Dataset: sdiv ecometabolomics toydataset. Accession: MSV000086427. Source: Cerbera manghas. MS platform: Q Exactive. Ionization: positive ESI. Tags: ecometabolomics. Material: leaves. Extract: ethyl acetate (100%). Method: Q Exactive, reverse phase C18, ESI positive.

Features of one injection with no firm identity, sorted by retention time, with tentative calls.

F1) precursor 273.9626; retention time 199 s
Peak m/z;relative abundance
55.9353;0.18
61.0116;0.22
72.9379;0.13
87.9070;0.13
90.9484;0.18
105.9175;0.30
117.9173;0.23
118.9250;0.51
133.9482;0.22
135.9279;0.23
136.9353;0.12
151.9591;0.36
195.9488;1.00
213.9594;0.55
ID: Likely inorganic or metal-containing ion.

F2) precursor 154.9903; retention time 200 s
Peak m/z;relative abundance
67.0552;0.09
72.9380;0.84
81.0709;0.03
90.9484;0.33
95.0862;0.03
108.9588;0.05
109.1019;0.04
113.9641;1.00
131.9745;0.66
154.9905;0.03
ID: Likely inorganic or metal-containing ion.

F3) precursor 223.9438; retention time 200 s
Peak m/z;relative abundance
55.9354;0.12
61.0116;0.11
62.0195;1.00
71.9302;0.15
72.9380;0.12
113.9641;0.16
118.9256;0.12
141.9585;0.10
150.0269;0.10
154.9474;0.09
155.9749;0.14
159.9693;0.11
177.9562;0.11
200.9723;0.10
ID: Likely inorganic or metal-containing ion.

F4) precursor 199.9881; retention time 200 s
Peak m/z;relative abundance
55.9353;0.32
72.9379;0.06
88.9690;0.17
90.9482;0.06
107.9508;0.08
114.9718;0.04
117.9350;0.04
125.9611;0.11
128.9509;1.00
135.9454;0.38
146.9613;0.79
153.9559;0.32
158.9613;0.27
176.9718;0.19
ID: Likely inorganic or metal-containing ion.

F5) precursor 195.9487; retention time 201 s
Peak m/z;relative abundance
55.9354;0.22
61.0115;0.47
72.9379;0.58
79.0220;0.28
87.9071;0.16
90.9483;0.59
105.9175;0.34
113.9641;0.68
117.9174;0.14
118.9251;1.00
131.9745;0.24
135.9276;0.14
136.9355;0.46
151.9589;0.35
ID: Likely inorganic or metal-containing ion.

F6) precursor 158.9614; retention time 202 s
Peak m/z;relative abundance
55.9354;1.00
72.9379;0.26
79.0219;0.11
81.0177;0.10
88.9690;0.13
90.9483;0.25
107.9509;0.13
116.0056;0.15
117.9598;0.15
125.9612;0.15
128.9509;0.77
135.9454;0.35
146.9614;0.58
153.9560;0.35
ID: Likely inorganic or metal-containing ion.

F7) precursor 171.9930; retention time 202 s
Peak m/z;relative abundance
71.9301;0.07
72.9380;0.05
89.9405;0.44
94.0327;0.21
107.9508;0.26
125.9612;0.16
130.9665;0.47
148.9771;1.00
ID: Likely inorganic or metal-containing ion.

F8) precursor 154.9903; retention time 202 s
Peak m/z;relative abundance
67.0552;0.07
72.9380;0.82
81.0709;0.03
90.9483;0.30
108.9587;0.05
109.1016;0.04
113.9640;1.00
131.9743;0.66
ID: Likely inorganic or metal-containing ion.

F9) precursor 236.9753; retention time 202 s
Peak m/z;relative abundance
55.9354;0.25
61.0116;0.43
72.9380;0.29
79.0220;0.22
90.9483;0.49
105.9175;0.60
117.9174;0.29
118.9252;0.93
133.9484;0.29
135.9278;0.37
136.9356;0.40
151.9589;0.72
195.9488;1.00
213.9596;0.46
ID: Likely inorganic or metal-containing ion.

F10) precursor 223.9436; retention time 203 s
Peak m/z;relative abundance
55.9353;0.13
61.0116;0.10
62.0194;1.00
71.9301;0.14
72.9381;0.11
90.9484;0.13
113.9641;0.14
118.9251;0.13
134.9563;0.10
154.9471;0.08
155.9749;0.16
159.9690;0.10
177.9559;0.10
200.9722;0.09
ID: Likely inorganic or metal-containing ion.

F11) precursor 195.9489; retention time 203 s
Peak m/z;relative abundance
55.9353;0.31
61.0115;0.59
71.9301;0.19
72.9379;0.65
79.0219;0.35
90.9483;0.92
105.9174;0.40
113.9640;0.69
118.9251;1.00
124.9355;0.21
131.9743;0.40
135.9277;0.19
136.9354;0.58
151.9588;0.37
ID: Likely inorganic or metal-containing ion.

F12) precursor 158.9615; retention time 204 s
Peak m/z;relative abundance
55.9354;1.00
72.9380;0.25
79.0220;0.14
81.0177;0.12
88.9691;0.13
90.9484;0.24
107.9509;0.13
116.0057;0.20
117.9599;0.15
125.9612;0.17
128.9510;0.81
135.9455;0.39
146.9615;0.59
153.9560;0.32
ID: Likely inorganic or metal-containing ion.

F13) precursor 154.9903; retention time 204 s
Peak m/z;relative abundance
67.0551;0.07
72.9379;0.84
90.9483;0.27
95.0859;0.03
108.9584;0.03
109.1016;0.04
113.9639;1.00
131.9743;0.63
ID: Likely inorganic or metal-containing ion.

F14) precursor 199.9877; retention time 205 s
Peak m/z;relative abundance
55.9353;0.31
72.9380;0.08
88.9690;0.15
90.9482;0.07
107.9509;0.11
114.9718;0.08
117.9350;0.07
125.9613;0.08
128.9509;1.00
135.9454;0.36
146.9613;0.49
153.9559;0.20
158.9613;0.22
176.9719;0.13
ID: Likely inorganic or metal-containing ion.

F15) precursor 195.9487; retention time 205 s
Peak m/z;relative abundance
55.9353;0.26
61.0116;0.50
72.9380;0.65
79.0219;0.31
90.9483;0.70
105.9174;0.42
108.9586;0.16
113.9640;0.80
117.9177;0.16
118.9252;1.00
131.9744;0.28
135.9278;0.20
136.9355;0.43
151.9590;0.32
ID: Likely inorganic or metal-containing ion.

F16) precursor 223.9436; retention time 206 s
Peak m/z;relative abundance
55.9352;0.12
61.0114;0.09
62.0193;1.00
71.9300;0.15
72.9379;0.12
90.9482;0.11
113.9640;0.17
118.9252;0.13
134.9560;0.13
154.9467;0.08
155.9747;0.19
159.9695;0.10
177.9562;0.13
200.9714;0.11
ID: Likely inorganic or metal-containing ion.

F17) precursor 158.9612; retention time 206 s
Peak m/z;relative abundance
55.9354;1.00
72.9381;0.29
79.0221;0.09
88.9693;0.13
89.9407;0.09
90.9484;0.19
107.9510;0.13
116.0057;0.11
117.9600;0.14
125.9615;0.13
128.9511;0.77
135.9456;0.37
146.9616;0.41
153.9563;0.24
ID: Likely inorganic or metal-containing ion.

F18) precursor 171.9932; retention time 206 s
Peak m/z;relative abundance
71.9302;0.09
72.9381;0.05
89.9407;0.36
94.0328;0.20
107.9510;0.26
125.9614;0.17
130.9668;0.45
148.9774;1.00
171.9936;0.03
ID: Likely inorganic or metal-containing ion.

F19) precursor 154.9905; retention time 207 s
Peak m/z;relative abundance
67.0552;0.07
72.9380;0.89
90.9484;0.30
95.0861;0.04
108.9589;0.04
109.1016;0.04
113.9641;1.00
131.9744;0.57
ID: Likely inorganic or metal-containing ion.

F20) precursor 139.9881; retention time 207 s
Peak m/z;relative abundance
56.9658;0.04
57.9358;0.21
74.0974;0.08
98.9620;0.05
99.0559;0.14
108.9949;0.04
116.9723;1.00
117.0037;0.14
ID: Likely inorganic or metal-containing ion. A better scan would help confirm this.

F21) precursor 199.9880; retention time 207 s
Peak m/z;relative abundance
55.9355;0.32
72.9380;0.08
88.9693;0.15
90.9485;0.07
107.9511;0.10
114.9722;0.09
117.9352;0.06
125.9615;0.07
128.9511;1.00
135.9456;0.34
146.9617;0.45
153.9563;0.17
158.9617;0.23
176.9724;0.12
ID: Likely inorganic or metal-containing ion.

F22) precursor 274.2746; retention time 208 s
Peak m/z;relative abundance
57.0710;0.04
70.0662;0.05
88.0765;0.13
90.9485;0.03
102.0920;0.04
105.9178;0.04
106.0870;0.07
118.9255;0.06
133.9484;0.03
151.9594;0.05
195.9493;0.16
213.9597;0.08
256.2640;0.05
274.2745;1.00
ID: Precursor loses H2O to 256.2640. Peaks explained: 256.2640 C16H34NO+, 57.0710 C4H9+. Composition C16H36NO2+; not identified further.

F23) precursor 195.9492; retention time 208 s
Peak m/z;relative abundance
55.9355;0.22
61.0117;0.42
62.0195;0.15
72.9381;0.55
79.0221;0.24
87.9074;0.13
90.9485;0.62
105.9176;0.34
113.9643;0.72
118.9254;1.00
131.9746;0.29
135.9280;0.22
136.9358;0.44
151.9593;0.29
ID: Likely inorganic or metal-containing ion.

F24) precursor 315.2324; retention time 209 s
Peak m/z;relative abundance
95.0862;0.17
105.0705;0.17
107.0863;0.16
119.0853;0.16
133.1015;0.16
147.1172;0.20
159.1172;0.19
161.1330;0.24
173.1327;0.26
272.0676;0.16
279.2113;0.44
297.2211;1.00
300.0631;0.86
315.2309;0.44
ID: Precursor loses 2 H2O to 279.2113. Main product ions: 297.2211 C21H29O+, 279.2113 C21H27+, 173.1327 C13H17+, 161.1330 C12H17+. C21H31O2+; most likely C21H30O2 as [M+H]+. No structure assigned. Class: Steroids and steroid derivatives.
Candidates, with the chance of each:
  16-Dehydropregnenolone, CC(=O)C1=CCC2C3CC=C4CC(O)CCC4(C)C3CCC12C as [M+H]+ (37%)
  21-Hydroxypregnenolone, CC12CCC(O)CC1=CCC1C2CCC2(C)C(C(=O)CO)CCC12 as [M+H-H2O]+ (9%)
  CC=C1C(=O)CC2C3CC=C4CC(O)CCC4(C)C3CCC12C as [M+H]+ (5%)
  CC(=O)C1CCC2C(C=CC3=C(C)CCC(O)C3)=CCCC12C as [M+H]+ (5%)
  CC(=O)C1=CCC2C3CC=C4CCC(O)CC4(C)C3CCC12C as [M+H]+ (3%)
  other (41%)

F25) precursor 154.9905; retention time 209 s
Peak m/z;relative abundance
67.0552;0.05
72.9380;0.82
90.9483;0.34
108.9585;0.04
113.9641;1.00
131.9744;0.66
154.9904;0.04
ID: Likely inorganic or metal-containing ion.

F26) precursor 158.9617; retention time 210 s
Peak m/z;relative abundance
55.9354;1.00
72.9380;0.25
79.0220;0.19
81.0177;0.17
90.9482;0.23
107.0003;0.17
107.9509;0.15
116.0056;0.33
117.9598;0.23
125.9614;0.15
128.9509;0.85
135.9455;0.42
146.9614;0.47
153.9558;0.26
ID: Likely inorganic or metal-containing ion.

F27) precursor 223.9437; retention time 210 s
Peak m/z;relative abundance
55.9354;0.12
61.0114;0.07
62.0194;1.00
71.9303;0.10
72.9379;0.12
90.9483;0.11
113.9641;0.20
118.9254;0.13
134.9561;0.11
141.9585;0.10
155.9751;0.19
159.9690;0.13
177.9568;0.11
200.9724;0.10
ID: Likely inorganic or metal-containing ion.

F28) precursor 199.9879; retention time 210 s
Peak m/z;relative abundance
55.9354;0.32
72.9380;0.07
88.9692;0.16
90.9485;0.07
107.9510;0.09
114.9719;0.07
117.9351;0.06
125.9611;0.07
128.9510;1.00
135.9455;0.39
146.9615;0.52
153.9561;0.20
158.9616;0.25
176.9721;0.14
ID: Likely inorganic or metal-containing ion.

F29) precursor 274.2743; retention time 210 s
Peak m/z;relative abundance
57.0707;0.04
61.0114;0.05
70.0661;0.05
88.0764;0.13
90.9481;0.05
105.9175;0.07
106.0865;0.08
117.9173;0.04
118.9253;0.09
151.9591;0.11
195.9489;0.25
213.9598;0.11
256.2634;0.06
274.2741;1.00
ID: Precursor loses H2O to 256.2634. Main product ions: 256.2634 C16H34NO+, 57.0707 C4H9+. Composition C16H36NO2+; not identified further.
